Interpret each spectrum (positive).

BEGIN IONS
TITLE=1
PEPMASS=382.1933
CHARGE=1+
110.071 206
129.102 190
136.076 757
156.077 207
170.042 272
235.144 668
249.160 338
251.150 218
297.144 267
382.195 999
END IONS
C16H29N3NaO6+; most likely C16H29N3O6 as [M+Na]+. No structure assigned. Confidence 0.83. Eluted at 0.6 min.

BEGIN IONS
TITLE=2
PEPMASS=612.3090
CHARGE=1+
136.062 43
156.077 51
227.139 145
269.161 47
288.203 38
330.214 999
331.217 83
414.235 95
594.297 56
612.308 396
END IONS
Small ions: 156.077 C6H10N3O2+. Candidate ion formulas, none certain: C24H46N5O13+ 0.21. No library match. Eluted at 0.7 min.

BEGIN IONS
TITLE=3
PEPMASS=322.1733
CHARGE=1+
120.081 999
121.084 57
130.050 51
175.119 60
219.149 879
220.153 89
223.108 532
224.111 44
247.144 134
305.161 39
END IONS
C14H25N3NaO4+; most likely C14H25N3O4 as [M+Na]+. No structure assigned. This ion alone may not settle the call. Confidence 0.83. Eluted at 1.4 min.

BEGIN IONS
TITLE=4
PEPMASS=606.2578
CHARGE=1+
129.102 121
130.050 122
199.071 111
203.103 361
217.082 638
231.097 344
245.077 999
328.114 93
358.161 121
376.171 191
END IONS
Small ions: 130.050 C5H8NO3+. No confident formula. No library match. Eluted at 1.5 min.

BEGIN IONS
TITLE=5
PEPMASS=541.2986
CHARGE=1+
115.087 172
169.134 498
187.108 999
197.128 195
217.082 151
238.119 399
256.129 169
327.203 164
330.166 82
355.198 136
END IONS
Small ions: 169.134 C9H17N2O+, 115.087 C5H11N2O+. Candidate ion formulas, none certain: C24H41N6O8+ 0.18. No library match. Eluted at 1.6 min.

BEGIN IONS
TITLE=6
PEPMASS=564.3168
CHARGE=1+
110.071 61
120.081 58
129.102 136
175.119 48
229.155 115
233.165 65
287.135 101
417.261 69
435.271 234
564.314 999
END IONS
Small ions: 110.071 C5H8N3+. No confident formula. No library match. Eluted at 1.7 min.

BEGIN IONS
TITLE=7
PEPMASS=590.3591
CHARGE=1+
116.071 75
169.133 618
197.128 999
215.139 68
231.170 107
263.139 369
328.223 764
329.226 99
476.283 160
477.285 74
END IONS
Small ions: 169.133 C9H17N2O+, 116.071 C5H10NO2+. Candidate ion formulas, none certain: C35H48N3O5+ 0.21. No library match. Eluted at 2.1 min.

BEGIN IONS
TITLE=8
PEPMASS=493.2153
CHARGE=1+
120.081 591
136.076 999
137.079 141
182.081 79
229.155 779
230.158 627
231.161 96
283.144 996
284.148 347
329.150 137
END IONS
Tentatively Tyr-Phe-Tyr, NC(Cc1ccc(O)cc1)C(=O)NC(Cc1ccccc1)C(=O)NC(Cc1ccc(O)cc1)C(=O)O or a related isomer (C27H29N3O6, [M+H]+). The selected precursor is its M+1 isotope peak. Confidence 0.51. Eluted at 2.8 min.

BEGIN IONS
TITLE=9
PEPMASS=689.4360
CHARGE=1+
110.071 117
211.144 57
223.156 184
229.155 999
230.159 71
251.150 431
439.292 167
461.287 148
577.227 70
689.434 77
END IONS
Tentatively CC(C)CC(NC(=O)C1CCCN1C(=O)C(CC(C)C)NC(=O)C1CCCN1C(=O)C(CC(C)C)NC(=O)C(N)Cc1cnc[nH]1)C(=O)O or a related isomer (C34H56N8O7, [M+H]+). Confidence 0.51. Eluted at 3.4 min.
Ranked candidates for C34H56N8O7 [M+H]+: 0.31 CC(C)CC(NC(=O)C1CCCN1C(=O)C(CC(C)C)NC(=O)C1CCCN1C(=O)C(CC(C)C)NC(=O)C(N)Cc1cnc[nH]1)C(=O)O; 0.04 CC(C)CC(N)C(=O)NC(Cc1cnc[nH]1)C(=O)NC(CC(C)C)C(=O)N1CCCC1C(=O)NC(CC(C)C)C(=O)N1CCCC1C(=O)O; 0.65 something else

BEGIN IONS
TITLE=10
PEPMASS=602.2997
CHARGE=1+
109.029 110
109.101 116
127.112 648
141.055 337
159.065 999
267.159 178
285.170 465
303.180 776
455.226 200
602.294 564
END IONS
Small ions: 141.055 C7H9O3+, 127.112 C8H15O+, 109.101 C8H13+, 109.029 C6H5O2+. No confident formula. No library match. Eluted at 3.6 min.

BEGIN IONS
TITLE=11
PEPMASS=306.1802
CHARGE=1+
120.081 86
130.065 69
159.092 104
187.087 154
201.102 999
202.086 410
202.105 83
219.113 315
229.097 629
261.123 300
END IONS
Precursor loses C2H7N to 261.123. Small ions: 159.092 C10H11N2+, 130.065 C9H8N+. No confident formula. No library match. Eluted at 3.8 min.

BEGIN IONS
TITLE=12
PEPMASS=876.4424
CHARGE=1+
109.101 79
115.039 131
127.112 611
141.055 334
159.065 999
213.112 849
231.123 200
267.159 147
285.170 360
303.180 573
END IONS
Small ions: 141.055 C7H9O3+, 127.112 C8H15O+, 115.039 C5H7O3+, 109.101 C8H13+. No confident formula. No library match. Eluted at 5.2 min.

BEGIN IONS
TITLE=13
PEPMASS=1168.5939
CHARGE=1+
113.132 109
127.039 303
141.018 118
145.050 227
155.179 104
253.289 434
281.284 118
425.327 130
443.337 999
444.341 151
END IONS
Small ions: 155.179 C11H23+, 141.018 C6H5O4+, 127.039 C6H7O3+, 113.132 C8H17+. No confident formula. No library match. Eluted at 7.2 min.

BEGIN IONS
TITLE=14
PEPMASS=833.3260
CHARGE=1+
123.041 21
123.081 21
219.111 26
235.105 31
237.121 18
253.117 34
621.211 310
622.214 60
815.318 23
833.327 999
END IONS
Small ions: 123.081 C8H11O+. No confident formula. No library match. Eluted at 8.0 min.

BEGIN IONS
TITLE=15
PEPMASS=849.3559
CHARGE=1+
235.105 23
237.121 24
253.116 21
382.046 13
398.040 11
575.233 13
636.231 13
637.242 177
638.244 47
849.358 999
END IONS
No confident formula. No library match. Eluted at 8.3 min.

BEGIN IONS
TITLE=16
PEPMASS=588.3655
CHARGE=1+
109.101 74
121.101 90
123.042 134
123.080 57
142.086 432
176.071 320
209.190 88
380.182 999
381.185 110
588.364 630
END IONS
Small ions: 142.086 C7H12NO2+, 121.101 C9H13+, 109.101 C8H13+. No confident formula. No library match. Eluted at 8.4 min.

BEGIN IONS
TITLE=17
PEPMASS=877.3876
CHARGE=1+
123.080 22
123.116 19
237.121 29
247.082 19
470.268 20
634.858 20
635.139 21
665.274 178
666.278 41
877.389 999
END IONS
Small ions: 123.116 C9H15+, 123.080 C8H11O+. No confident formula. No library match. Eluted at 8.6 min.

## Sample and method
Sample origin: Mycobacterium sp. OK887
Instrument: Q Exactive
Study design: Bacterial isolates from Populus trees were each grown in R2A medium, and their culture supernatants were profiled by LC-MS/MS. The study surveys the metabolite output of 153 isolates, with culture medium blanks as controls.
Medium: R2A
Method: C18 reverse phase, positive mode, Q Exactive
Material: culture supernatant
Strain: Mycobacterium sp. OK887
Extract: methanol-water (1:1)
Dataset: Populus trees 153 microbial isolates
Keywords: Populus tree, Plant-microbiome
MassIVE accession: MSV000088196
